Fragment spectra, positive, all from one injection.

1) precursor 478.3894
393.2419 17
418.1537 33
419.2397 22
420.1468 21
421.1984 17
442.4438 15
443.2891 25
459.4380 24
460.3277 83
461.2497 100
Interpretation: Tentative composition C29H52NO4+. Some main peaks are unassigned, so the spectrum may be mixed. It comes off at 31.5 min.

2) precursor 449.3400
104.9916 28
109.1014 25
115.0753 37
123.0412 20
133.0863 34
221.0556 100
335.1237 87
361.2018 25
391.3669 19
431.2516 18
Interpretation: Tentative composition C26H45N2O4+. This scan alone may not settle the call. It comes off at 31.6 min.

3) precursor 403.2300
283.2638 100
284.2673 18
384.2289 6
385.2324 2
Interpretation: Candidate ion formulas, none certain: C24H35O3S+, score 0.08. It comes off at 31.6 min.

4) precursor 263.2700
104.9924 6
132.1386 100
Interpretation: Tentative composition C14H35N2O2+. It comes off at 31.7 min.
Fragment ions: 132.1386 C7H18NO+ (C7H17NO lost)

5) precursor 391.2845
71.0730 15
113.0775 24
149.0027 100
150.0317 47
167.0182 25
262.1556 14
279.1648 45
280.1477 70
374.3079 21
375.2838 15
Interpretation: Tentative composition C24H39O4+. This scan alone may not settle the call. Some main peaks are unassigned, so the spectrum may be mixed. It comes off at 31.7 min.

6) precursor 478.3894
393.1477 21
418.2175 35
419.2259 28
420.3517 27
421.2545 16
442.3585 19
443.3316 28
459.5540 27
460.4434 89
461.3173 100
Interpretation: Tentative composition C29H52NO4+. Some main peaks are unassigned, so the spectrum may be mixed. It comes off at 31.8 min.

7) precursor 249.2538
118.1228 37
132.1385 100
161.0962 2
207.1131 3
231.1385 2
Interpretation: Fragments with one fitting formula: 132.1385 C7H18NO+, 118.1228 C6H16NO+. It comes off at 31.8 min.

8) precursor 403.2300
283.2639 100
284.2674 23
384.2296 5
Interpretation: Candidate ion formulas, none certain: C24H35O3S+, score 0.40. It comes off at 31.8 min.

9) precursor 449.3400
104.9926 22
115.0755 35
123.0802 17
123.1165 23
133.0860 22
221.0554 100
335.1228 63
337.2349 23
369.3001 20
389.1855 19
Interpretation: Tentative composition C26H45N2O4+. This scan alone may not settle the call. It comes off at 31.9 min.

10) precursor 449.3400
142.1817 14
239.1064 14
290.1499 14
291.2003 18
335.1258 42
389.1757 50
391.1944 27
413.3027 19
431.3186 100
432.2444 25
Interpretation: Tentative composition C26H45N2O4+. This scan alone may not settle the call. Some main peaks are unassigned, so the spectrum may be mixed. It comes off at 31.9 min.

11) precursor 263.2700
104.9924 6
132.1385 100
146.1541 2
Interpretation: Tentative composition C14H35N2O2+. It comes off at 31.9 min.
Fragment ions: 132.1385 C7H18NO+ (C7H17NO lost)

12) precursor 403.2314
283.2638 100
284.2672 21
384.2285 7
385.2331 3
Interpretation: Candidate ion formulas, none certain: C20H35O8+, score 0.09. It comes off at 32.1 min.

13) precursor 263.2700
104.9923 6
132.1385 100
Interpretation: Tentative composition C14H35N2O2+. It comes off at 32.1 min.
Fragment ions: 132.1385 C7H18NO+ (C7H17NO lost)

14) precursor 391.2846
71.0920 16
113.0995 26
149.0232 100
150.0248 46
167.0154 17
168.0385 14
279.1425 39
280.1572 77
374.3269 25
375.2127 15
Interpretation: Tentative composition C24H39O4+. Some main peaks are unassigned, so the spectrum may be mixed. It comes off at 32.2 min.

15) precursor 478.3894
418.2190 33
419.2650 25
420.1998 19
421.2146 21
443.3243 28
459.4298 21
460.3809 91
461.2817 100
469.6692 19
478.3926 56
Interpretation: Tentative composition C29H52NO4+. Some main peaks are unassigned, so the spectrum may be mixed. It comes off at 32.2 min.

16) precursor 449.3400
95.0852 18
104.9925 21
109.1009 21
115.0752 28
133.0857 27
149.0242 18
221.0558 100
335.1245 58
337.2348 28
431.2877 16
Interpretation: Tentative composition C26H45N2O4+. This scan alone may not settle the call. It comes off at 32.3 min.

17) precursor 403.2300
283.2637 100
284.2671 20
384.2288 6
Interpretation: Candidate ion formulas, none certain: C24H35O3S+, score 0.33. It comes off at 32.3 min.

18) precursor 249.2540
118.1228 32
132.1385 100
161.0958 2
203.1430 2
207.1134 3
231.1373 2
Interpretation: Fragments with one fitting formula: 132.1385 C7H18NO+, 118.1228 C6H16NO+. It comes off at 32.4 min.

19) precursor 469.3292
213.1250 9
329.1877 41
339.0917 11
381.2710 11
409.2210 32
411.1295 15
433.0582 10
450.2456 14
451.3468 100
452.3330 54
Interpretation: Tentative composition C28H46NaO4+. Another ion of the same compound would help confirm this. It comes off at 32.4 min.

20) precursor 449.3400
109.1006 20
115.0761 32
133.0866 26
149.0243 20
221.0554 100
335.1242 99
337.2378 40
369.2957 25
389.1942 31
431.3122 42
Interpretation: Tentative composition C26H45N2O4+. This scan alone may not settle the call. It comes off at 32.5 min.

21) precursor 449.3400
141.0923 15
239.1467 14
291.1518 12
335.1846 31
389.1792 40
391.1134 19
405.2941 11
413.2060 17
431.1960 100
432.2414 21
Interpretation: Tentative composition C26H45N2O4+. This scan alone may not settle the call. Some main peaks are unassigned, so the spectrum may be mixed. It comes off at 32.5 min.

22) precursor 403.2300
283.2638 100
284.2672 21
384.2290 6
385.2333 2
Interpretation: Candidate ion formulas, none certain: C24H35O3S+, score 0.10. It comes off at 32.5 min.

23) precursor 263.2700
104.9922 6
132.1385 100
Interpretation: Tentative composition C14H35N2O2+. It comes off at 32.6 min.
Fragment ions: 132.1385 C7H18NO+ (C7H17NO lost)

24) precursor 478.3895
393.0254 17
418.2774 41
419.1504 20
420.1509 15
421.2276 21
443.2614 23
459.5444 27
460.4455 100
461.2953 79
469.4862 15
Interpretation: Tentative composition C29H52NO4+. Some main peaks are unassigned, so the spectrum may be mixed. It comes off at 32.6 min.

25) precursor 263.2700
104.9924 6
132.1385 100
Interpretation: Tentative composition C14H35N2O2+. It comes off at 32.8 min.
Fragment ions: 132.1385 C7H18NO+ (C7H17NO lost)

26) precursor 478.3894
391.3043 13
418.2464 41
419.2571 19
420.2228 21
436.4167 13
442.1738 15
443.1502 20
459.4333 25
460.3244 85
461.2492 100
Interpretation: Tentative composition C29H52NO4+. This scan alone may not settle the call. Some main peaks are unassigned, so the spectrum may be mixed. It comes off at 32.9 min.

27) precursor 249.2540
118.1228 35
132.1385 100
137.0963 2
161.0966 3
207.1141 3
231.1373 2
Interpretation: Fragments with one fitting formula: 132.1385 C7H18NO+, 118.1228 C6H16NO+. It comes off at 32.9 min.

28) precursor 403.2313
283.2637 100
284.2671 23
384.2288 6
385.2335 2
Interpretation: Tentative composition C20H35O8+. This scan alone may not settle the call. It comes off at 32.9 min.

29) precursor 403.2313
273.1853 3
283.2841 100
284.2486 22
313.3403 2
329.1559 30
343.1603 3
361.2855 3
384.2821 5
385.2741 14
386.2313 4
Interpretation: Tentative composition C20H35O8+. This scan alone may not settle the call. Some main peaks are unassigned, so the spectrum may be mixed. It comes off at 32.9 min.

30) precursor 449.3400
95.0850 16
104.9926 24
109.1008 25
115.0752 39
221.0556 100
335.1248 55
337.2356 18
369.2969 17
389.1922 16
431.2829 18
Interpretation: Tentative composition C26H45N2O4+. This scan alone may not settle the call. It comes off at 33.0 min.

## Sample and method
Instrument: LTQ Velos ETD
Run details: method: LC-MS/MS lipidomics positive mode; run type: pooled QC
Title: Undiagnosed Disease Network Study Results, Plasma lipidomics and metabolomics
